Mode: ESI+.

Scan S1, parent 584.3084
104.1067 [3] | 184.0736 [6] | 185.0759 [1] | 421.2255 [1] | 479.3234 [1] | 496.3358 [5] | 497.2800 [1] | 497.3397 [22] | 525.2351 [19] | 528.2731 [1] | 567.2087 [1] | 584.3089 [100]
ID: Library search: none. No confident formula. Neutral losses: C3H9N to 525.2351. Small ions: 104.1067 C5H14NO+. RT = 1.4 min

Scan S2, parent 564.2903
119.0852 [31] "C9H11+" | 133.0639 [7] "C9H9O+" | 279.1234 [9] "C15H19O5+" | 413.1971 [14] "C24H29O6+" | 427.1766 [3] | 534.2908 [5] | 547.2701 [100] "C33H39O7+"
ID: Tentative composition C33H42NO7+. (p = 0.57). RT = 1.5 min

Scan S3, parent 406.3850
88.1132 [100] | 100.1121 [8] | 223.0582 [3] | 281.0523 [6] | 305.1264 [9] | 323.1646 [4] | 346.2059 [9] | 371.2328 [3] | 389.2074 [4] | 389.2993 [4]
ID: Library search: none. No confident formula. Small ions: 100.1121 C6H14N+, 88.1132 C5H14N+. RT = 1.8 min

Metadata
Species: Rattus norvegicus
Run details: sex: Male; treatment: untrained control; method: RP LC-QTOF; material: plasma; time: 14 week of age; strain: high capacity runner (HCR)
Data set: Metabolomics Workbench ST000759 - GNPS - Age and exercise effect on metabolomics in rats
